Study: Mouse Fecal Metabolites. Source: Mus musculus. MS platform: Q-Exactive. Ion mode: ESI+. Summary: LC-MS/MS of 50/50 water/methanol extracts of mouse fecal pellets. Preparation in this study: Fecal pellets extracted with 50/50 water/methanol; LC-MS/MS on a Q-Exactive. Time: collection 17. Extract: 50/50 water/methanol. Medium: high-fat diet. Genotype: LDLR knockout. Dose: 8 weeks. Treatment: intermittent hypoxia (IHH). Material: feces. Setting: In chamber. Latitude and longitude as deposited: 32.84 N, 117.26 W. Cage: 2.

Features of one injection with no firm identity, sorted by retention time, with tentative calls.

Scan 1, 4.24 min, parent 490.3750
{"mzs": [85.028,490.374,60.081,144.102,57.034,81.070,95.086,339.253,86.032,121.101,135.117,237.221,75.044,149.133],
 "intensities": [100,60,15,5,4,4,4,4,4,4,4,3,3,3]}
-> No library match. Tentative formulas, best first: C26H52NO7+ 0.39. Small ions: 85.028 C4H5O2+, 60.081 C3H10N+. Often a marker: 85.028 (the acylcarnitine marker); isomers are possible.

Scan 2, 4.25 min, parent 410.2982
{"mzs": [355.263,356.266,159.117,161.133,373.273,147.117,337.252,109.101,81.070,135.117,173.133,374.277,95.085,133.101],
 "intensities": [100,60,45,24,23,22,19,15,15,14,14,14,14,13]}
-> Likely Muricholic acid, CC(CCC(=O)O)C1CCC2C3C(O)C(O)C4CC(O)CCC4(C)C3CCC12C or a close isomer (C24H40O5, [M+H]+). Class: Steroids and steroid derivatives. The selected precursor is its M+1 isotope peak. Estimated probability 0.86.

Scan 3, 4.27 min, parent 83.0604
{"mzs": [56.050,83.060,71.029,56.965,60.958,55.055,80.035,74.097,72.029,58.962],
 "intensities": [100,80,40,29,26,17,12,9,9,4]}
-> Tentatively Fomepizole, Cc1cn[nH]c1 (C4H6N2, [M+H]+).

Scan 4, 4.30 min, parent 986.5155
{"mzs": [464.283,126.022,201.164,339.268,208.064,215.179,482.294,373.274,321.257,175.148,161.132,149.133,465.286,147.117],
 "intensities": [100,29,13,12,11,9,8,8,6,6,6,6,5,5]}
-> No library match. Formula: undetermined. Small ions: 161.132 C12H17+, 149.133 C11H17+.

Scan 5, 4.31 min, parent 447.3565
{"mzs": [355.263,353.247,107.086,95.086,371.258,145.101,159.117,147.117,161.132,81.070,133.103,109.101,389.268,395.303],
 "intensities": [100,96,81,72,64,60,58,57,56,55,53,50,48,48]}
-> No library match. Formula: undetermined. Small ions: 161.132 C12H17+, 159.117 C12H15+, 147.117 C11H15+, 145.101 C11H13+, 109.101 C8H13+, 107.086 C8H11+, 95.086 C7H11+, 81.070 C6H9+.

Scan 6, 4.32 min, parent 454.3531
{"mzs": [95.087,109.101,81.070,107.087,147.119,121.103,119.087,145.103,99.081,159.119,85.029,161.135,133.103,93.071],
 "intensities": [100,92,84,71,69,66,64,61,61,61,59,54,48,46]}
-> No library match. Formula: undetermined. Small ions: 109.101 C8H13+, 107.087 C8H11+, 99.081 C6H11O+, 95.087 C7H11+, 93.071 C7H9+, 85.029 C4H5O2+, 81.070 C6H9+.

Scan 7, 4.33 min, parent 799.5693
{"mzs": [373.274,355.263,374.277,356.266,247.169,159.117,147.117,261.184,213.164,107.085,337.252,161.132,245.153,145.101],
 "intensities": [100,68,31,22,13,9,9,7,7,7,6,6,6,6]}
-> Best ion formula, uncertain: C48H79O9+. Another ion of the same compound would help confirm this. Estimated probability 0.85.
Peaks: 107.085: C8H11+; 145.101: C11H13+; 147.117: C11H15+; 159.117: C12H15+; 161.132: C12H17+; 213.164: C16H21+; 245.153: C16H21O2+; 247.169: C16H23O2+; 261.184: C17H25O2+; 337.252: C24H33O+; 355.263: C24H35O2+; 373.274: C24H37O3+

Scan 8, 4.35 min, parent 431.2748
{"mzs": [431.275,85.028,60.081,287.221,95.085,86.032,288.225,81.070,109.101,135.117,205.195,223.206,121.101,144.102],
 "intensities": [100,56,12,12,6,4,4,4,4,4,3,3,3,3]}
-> [M+Na]+ of C24H40O5; a weak lead is Muricholic acid, CC(CCC(=O)O)C1CCC2C3C(O)C(O)C4CC(O)CCC4(C)C3CCC12C or something close to it. This scan alone may not settle the call. Estimated probability 0.53.
Peaks: 81.070: C6H9+; 85.028: C4H5O2+; 95.085: C7H11+; 109.101: C8H13+; 121.101: C9H13+; 135.117: C10H15+; 205.195: C15H25+; 223.206: C15H27O+; 287.221: C16H31O4+; 431.275: C24H40NaO5+ precursor
Possible structures for C24H40O5 [M+Na]+ (probability): Muricholic acid, CC(CCC(=O)O)C1CCC2C3C(O)C(O)C4CC(O)CCC4(C)C3CCC12C, p=0.09; 3alpha,11beta,12beta-Trihydroxy-5beta-cholan-24-oic Acid, CC(CCC(=O)O)C1CCC2C3CCC4CC(O)CCC4(C)C3C(O)C(O)C12C, p=0.05; 1,3,12-Trihydroxycholan-24-oic acid, CC(CCC(=O)O)C1CCC2C3CCC4CC(O)CC(O)C4(C)C3CC(O)C12C, p=0.04; none of these, p=0.82
